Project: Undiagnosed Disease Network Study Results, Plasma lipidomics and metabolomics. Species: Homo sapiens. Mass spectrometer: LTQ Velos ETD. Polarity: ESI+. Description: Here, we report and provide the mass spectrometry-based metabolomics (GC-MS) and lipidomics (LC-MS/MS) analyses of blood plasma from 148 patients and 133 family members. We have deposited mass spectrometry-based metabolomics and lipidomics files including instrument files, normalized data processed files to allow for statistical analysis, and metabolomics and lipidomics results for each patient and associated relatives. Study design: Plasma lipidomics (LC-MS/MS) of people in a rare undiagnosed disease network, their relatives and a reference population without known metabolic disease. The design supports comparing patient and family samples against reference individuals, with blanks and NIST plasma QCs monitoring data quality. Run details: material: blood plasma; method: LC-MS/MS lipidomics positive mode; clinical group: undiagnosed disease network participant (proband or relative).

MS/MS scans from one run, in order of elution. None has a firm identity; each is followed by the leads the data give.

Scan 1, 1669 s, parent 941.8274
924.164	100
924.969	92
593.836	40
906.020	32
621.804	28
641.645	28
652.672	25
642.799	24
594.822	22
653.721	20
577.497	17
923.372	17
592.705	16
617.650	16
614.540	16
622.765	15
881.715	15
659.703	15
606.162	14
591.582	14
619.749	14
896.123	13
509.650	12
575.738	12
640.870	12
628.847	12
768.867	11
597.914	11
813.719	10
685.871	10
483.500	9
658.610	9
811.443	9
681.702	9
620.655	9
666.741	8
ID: The ion is C59H109N2O6+. This ion alone may not settle the call.

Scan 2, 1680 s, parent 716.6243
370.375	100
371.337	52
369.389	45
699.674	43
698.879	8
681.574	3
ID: Tentative composition C49H80NO2+. The selected precursor is its M+2 isotope peak.

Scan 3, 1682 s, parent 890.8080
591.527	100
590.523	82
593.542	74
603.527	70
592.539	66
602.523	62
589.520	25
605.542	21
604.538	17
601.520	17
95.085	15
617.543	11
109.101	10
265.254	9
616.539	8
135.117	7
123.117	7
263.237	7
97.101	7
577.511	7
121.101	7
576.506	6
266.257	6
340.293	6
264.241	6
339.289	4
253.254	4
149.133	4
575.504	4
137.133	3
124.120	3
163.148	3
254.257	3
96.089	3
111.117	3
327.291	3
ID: Tentative composition C56H106NO6+. The selected precursor is its M+2 isotope peak.

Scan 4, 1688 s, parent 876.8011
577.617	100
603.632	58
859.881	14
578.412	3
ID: The ion is C55H106NO6+. Likely class: Glycerolipids. This scan alone may not settle the call.

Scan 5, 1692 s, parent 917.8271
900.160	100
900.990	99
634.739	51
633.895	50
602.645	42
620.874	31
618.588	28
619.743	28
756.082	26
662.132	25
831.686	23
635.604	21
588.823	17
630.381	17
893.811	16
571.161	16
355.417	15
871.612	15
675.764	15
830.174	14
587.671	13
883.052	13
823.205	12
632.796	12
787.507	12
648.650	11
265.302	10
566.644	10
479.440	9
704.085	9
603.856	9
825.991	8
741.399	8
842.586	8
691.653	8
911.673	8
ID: Tentative composition C57H109N2O6+. This ion alone may not settle the call.

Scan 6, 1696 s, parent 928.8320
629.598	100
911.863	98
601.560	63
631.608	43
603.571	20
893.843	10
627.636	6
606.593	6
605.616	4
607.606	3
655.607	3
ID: The ion is C59H110NO6+. This scan alone may not settle the call.

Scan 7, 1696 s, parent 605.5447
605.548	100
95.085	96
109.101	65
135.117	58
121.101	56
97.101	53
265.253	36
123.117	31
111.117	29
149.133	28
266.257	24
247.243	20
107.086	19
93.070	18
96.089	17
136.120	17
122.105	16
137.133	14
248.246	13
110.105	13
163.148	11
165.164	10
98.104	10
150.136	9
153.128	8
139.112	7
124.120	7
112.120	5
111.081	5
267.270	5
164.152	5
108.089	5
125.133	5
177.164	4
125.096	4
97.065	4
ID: By mass alone: 165.164 C12H21+, 163.148 C12H19+, 153.128 C10H17O+, 149.133 C11H17+, 139.112 C9H15O+, 137.133 C10H17+, 135.117 C10H15+, 123.117 C9H15+, 121.101 C9H13+, 111.117 C8H15+, 111.081 C7H11O+, 109.101 C8H13+, 107.086 C8H11+, 97.101 C7H13+, 95.085 C7H11+, 93.070 C7H9+. Formula: undetermined. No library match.

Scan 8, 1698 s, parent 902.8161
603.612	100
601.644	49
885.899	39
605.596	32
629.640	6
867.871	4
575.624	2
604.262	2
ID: Tentative composition C57H108NO6+.

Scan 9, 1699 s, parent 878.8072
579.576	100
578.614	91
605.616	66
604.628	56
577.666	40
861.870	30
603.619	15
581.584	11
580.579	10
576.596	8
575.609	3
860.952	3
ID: The ion is C55H106NO6+. The selected precursor is its M+2 isotope peak.

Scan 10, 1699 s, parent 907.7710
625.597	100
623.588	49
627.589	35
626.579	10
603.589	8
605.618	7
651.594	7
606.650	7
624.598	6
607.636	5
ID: The ion is C57H104NaO6+. This scan alone may not settle the call.

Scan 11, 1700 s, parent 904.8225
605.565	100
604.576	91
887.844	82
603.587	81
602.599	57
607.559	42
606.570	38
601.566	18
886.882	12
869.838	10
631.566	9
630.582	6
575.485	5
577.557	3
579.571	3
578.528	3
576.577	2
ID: Tentative composition C57H108NO6+. The selected precursor is its M+2 isotope peak.

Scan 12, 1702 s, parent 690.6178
369.340	100 <C26H43N+•>
673.769	18
672.717	6
681.834	3
ID: Tentative composition C47H80NO2+. This scan alone may not settle the call.

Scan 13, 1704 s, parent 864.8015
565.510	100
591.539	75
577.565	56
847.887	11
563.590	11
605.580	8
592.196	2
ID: The ion is C54H106NO6+.

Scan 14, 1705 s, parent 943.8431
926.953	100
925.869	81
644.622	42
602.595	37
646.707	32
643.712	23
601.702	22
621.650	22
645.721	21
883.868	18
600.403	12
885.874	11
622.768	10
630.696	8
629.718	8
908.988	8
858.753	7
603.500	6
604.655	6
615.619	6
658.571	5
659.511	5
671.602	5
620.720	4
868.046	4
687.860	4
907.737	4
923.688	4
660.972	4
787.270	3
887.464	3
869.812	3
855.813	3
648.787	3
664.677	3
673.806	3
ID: Tentative composition C59H111N2O6+. This ion alone may not settle the call.

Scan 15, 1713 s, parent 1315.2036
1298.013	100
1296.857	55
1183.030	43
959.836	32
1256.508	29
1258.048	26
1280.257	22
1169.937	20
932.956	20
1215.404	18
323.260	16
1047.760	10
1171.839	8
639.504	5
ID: Tentative composition C90H156NO4+. This ion alone may not settle the call.

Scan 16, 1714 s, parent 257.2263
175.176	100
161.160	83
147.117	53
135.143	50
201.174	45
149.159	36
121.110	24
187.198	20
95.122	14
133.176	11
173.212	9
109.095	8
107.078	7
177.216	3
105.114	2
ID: The ion is C19H29+. This scan alone may not settle the call. Some main peaks are unassigned, so the spectrum may be mixed.
